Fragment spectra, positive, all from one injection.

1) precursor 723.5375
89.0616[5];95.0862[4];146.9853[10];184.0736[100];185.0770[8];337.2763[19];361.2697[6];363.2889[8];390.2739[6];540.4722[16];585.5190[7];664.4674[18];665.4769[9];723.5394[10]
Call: Best ion formula, uncertain: C39H77N2NaO6P+. A better scan would help confirm this. RT = 9.7 min

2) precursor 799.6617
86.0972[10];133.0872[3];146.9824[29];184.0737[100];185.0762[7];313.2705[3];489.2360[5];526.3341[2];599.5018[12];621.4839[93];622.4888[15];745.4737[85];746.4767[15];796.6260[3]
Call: Best ion formula, uncertain: C46H92N2O6P+. Some main peaks are unassigned, so the spectrum may be mixed. RT = 9.7 min

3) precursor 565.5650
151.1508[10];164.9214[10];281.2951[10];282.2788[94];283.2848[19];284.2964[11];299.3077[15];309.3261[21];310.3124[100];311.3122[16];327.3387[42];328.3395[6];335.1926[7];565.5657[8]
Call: [M+H]+ of C36H72N2O2; probably N-[2-(hexadecanoylamino)ethyl]octadecanamide, CCCCCCCCCCCCCCCCCC(=O)NCCNC(=O)CCCCCCCCCCCCCCC or a near isomer. Class: Fatty Acyls. A better scan would help confirm this. (p = 0.74). RT = 9.7 min.
Fragment ions: 284.2964 C18H38NO+ | 299.3077 C18H39N2O+ | 310.3124 C20H40NO+ | 327.3387 C20H43N2O+ | 565.5657 precursor
Possible structures for C36H72N2O2 [M+H]+ (probability): N-[2-(hexadecanoylamino)ethyl]octadecanamide, CCCCCCCCCCCCCCCCCC(=O)NCCNC(=O)CCCCCCCCCCCCCCC (74%) | not listed (26%)

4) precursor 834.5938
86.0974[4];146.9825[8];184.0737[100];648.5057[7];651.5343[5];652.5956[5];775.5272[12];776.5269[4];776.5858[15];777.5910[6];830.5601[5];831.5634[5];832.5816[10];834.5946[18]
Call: Best ion formula, uncertain: C48H85NO8P+. A better scan would help confirm this. (p = 0.81). RT = 9.8 min.
Fragment ions: 86.0974 C5H12N+ | 648.5057 C35H71NO7P+ | 652.5956 C40H78NO5+ | 776.5269 C44H75NO8P+

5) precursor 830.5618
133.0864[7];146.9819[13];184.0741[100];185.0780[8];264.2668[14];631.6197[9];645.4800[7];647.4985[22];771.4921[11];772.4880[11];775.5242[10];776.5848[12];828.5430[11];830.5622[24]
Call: The ion is C46H82NNaO8P+. Class: Glycerophospholipids. A better scan would help confirm this. (p = 0.92). RT = 9.8 min.
Fragment ions: 264.2668 C16H35NNa+

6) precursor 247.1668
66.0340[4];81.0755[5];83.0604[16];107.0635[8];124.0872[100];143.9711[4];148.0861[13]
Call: Best ion formula, uncertain: C12H19N6+. (p = 0.74). RT = 10.0 min.
Fragment ions: 66.0340 C4H4N+ | 83.0604 C4H7N2+ | 124.0872 C6H10N3+

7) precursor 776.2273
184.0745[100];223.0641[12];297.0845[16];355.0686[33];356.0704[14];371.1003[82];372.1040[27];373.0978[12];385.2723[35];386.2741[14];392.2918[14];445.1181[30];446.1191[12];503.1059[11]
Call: Likely siloxane background ion. A better scan would help confirm this. (p = 0.93). RT = 10.0 min

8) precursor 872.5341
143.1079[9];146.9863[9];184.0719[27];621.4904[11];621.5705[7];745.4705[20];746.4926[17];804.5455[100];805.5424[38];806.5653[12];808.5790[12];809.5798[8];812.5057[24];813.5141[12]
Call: Best ion formula, uncertain: C47H80NNaO10P+. This ion alone may not settle the call. RT = 10.1 min

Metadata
Species: Homo sapiens
Acquired on: maXis
Study design: Stool and serum metabolomes of patients with inflammatory bowel disease (Crohn's disease, ulcerative colitis) and healthy controls were profiled by untargeted LC-MS/MS. The design compares disease groups and sample types to find molecular signatures of Crohn's disease location and severity.
Sample metadata: material: blood serum; clinical group: inflammatory bowel disease
Dataset: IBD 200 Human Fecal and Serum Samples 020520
